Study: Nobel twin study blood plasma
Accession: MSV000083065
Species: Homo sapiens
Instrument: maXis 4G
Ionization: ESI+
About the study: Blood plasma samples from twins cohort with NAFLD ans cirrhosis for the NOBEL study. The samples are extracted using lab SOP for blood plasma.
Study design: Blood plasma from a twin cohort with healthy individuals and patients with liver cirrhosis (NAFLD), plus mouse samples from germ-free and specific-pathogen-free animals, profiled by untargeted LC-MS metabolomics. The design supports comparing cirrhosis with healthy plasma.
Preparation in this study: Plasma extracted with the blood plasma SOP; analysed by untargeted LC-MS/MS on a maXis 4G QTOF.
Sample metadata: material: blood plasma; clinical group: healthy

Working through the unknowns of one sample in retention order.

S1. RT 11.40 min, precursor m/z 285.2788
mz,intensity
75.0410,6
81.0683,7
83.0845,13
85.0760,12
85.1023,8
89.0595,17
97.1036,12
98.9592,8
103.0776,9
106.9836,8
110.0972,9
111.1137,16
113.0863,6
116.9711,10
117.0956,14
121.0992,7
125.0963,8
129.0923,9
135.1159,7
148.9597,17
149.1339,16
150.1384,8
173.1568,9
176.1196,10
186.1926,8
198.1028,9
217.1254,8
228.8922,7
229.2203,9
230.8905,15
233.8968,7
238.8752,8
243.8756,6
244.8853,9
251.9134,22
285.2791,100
Ion formula probably C18H37O2+.

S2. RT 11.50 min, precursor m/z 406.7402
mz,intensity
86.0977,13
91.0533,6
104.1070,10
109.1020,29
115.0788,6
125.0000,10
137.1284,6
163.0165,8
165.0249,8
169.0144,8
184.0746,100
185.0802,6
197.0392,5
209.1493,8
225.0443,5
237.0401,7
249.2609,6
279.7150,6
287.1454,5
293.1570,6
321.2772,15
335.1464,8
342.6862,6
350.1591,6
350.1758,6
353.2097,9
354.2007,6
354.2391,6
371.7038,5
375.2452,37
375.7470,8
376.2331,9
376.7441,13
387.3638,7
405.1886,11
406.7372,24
Low-mass fragments fit 109.1020 C8H13+, 104.1070 C5H14NO+.

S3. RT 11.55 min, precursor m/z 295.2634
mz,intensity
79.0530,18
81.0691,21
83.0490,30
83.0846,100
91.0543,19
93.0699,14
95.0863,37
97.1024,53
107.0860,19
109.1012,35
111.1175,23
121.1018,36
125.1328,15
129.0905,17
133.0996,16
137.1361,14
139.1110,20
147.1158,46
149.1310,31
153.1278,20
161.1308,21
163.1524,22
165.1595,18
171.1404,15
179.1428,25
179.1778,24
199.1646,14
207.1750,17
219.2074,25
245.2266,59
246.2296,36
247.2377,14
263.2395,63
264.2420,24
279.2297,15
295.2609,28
The ion is C19H35O2+.

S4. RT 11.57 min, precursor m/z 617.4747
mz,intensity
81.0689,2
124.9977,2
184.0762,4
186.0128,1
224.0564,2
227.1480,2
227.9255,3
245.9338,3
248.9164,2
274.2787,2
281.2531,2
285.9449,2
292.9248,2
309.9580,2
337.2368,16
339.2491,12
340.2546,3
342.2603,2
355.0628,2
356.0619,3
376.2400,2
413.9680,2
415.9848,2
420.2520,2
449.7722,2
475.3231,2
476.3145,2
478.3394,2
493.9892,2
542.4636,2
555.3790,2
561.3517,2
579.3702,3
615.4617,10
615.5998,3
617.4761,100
Ion formula probably C36H66NaO6+.

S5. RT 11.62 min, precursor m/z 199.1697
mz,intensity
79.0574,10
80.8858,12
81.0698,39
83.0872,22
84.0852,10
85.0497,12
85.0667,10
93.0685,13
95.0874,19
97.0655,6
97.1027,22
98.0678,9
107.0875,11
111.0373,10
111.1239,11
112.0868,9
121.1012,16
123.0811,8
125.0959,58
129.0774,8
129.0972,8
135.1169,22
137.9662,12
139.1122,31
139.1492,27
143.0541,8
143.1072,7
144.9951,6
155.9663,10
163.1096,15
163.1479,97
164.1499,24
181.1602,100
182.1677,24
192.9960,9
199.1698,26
C12H23O2+; most likely C12H22O2 as [M+H]+. No structure assigned. Confidence 0.84.
Chance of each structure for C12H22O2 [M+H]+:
- 7-Hexyloxepan-2-one, CCCCCCC1CCCCC(=O)O1: 0.20
- 5-Dodecanolide, CCCCCCCC1CCCC(=O)O1: 0.12
- 10-Methylundecan-5-olide, CC(C)CCCCC1CCCC(=O)O1: 0.08
- gamma-Dodecalactone, CCCCCCCCC1CCC(=O)O1: 0.04
- 7-(4-methylpentyl)oxepan-2-one, CC(C)CCCC1CCCCC(=O)O1: 0.03
- something else: 0.53

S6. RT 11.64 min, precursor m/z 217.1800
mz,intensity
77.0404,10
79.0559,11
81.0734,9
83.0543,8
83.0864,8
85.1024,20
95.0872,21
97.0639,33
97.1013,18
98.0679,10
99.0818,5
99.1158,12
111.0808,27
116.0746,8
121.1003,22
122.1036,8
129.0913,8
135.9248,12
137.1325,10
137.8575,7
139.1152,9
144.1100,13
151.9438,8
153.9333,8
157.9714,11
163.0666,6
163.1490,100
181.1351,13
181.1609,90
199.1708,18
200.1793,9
The ion is C12H25O3+. A better scan would help confirm this.

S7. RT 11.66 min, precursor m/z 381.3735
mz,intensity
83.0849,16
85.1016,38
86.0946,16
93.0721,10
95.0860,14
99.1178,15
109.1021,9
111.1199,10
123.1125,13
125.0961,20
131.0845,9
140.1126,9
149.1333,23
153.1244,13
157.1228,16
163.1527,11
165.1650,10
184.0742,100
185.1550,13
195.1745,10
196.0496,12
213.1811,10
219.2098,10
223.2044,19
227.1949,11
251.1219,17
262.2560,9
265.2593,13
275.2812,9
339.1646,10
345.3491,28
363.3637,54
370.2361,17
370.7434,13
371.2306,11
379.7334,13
Neutral losses: H2O to 363.3637. Low-mass fragments fit 157.1228 C9H17O2+, 149.1333 C11H17+, 109.1021 C8H13+, 99.1178 C7H15+, 95.0860 C7H11+, 85.1016 C6H13+, 83.0849 C6H11+.

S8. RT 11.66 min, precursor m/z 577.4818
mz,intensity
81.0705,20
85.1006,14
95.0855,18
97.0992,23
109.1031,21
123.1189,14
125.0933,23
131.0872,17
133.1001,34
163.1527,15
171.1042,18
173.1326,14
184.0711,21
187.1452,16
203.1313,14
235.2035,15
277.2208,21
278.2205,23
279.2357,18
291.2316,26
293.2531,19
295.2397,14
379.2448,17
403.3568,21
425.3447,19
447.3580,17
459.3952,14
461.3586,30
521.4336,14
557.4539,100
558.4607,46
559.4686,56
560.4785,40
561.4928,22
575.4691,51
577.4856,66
Ion formula probably C36H65O5+.

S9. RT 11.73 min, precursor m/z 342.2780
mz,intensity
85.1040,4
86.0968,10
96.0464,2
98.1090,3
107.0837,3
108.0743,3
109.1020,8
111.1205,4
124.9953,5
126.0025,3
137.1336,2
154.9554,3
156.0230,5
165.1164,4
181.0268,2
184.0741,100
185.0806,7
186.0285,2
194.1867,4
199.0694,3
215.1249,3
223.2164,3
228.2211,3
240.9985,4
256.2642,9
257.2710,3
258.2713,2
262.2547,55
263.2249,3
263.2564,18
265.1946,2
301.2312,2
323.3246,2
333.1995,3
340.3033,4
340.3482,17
Low-mass fragments fit 109.1020 C8H13+, 86.0968 C5H12N+.

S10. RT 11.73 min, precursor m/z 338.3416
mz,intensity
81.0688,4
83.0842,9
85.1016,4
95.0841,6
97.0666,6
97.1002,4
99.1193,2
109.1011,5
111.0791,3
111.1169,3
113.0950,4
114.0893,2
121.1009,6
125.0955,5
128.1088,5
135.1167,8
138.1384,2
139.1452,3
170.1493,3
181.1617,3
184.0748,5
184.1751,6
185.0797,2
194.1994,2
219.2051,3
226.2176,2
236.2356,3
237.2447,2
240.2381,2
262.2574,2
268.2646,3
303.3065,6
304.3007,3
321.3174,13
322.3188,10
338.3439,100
Low-mass fragments fit 135.1167 C10H15+, 121.1009 C9H13+, 111.1169 C8H15+, 109.1011 C8H13+, 85.1016 C6H13+.

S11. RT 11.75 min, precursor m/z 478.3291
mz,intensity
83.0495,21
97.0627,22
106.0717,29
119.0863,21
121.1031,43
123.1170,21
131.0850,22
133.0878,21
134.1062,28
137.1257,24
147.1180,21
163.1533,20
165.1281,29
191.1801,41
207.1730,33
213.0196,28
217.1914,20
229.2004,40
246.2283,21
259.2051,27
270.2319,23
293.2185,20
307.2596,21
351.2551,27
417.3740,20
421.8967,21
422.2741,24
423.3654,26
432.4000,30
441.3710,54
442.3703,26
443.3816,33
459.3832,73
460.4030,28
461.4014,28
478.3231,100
Ion formula probably C24H49NO6P+. A better scan would help confirm this.

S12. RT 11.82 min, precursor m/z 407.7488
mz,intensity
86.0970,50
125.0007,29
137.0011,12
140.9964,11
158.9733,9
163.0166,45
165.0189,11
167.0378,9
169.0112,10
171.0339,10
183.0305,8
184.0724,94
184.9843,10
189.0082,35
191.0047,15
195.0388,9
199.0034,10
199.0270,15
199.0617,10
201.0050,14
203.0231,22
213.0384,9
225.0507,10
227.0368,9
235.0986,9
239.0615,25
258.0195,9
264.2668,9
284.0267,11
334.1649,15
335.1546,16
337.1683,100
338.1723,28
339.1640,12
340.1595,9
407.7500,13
Low-mass fragments fit 86.0970 C5H12N+.

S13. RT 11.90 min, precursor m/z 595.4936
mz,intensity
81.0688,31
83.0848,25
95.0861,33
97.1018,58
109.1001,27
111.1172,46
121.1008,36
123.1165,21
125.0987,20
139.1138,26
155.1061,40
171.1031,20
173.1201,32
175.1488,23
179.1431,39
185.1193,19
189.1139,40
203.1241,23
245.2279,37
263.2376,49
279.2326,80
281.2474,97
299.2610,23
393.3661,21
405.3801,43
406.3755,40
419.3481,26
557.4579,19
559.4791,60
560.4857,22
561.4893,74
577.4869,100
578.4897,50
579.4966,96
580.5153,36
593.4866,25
Ion formula probably C36H67O6+.

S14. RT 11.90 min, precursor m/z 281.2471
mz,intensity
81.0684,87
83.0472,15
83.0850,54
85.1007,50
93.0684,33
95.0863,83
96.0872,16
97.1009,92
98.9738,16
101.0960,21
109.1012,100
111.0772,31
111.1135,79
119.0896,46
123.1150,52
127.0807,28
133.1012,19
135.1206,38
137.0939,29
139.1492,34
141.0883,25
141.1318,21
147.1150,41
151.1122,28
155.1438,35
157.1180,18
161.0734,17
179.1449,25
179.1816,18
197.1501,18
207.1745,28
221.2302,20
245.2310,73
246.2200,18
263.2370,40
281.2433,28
The ion is C18H33O2+. Some main peaks are unassigned, so the spectrum may be mixed.

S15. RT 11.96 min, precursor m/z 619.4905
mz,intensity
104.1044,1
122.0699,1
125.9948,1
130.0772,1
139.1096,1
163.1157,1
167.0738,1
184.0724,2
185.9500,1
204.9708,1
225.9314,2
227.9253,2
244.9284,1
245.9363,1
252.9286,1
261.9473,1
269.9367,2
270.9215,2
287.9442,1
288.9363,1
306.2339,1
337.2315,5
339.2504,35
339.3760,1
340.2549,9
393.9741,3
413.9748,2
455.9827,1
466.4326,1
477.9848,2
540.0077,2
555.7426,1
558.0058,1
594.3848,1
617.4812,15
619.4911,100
Ion formula probably C36H68NaO6+. A better scan would help confirm this. Confidence 0.79.

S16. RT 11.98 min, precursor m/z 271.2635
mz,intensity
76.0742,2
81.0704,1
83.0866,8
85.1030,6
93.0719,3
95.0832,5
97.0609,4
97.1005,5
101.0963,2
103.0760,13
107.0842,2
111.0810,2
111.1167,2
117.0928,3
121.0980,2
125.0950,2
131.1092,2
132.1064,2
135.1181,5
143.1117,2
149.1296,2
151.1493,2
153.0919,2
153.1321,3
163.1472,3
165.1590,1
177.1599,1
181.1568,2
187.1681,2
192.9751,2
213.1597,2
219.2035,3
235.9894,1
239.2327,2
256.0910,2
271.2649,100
The ion is C17H35O2+. A better scan would help confirm this.
